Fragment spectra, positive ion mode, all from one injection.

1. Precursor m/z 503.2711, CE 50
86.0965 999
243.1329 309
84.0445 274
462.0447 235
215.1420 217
Ion C22H39N4O9+, likely [M+H]+ of C22H38N4O9; structure open. RT 422 s.
Peak assignments: 84.0445 C4H6NO+; 86.0965 C5H12N+; 215.1420 C15H19O+; 243.1329 C11H19N2O4+
Ranked candidates for C22H38N4O9 [M+H]+: CC(C)CC(N)C(=O)NC(CCC(=O)O)C(=O)NC(CC(C)C)C(=O)NC(CCC(=O)O)C(=O)O (in silico): 0.07; CC(C)CC(N)C(=O)NC(CCC(=O)O)C(=O)NC(CCC(=O)O)C(=O)NC(CC(C)C)C(=O)O: 0.07; something else: 0.86

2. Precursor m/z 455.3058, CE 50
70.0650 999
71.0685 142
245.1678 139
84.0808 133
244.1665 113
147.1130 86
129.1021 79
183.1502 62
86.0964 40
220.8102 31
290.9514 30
The ion is C22H40N5O5+. Class: Polypeptides. What was isolated is the M+1 isotope of that ion. RT 532 s.

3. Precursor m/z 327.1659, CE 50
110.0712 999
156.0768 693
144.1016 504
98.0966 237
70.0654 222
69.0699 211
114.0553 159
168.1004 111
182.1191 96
Ion formula probably C14H23N4O5+. Class: Carboxylic acids and derivatives. RT 595 s.
Peak assignments: 69.0699 C5H9+; 70.0654 C4H8N+; 98.0966 C6H12N+; 110.0712 C5H8N3+; 114.0553 C5H8NO2+; 144.1016 C7H14NO2+; 156.0768 C6H10N3O2+; 168.1004 C7H12N4O+•

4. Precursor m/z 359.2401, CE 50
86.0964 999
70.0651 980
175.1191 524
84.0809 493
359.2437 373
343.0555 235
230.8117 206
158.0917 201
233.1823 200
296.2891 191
Tentatively alanylisoleucylarginine, CCC(C)C(NC(=O)C(C)N)C(=O)NC(CCCN=C(N)N)C(=O)O or a related isomer (C15H30N6O4, [M+H]+). Class: Polypeptides. RT 693 s.
Peak assignments: 70.0651 C4H8N+; 84.0809 C5H10N+; 86.0964 C5H12N+; 158.0917 C6H12N3O2+; 175.1191 C6H15N4O2+; 359.2437 precursor
Ranked candidates for C15H30N6O4 [M+H]+: alanylleucylarginine, CC(C)CC(NC(=O)C(C)N)C(=O)NC(CCCN=C(N)N)C(=O)O: 0.07; alanylisoleucylarginine, CCC(C)C(NC(=O)C(C)N)C(=O)NC(CCCN=C(N)N)C(=O)O: 0.04; something else: 0.89

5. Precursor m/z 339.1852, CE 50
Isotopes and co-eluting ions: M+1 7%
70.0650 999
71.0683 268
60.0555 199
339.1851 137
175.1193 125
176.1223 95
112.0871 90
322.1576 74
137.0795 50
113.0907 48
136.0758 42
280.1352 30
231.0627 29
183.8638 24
Tentatively Arginyltyrosine, N=C(N)NCCCC(N)C(=O)NC(Cc1ccc(O)cc1)C(=O)O or a related isomer (C15H23N5O4, [M+H]+). Class: Carboxylic acids and derivatives. What was isolated is the M+1 isotope of that ion. RT 778 s.

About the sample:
Source: Escherichia coli
Acquired on: Thermo Orbitrap Exploris 240
Material: culture supernatant
Strain: clinical isolate
Time: 4 h
Dose: 4x MIC
Data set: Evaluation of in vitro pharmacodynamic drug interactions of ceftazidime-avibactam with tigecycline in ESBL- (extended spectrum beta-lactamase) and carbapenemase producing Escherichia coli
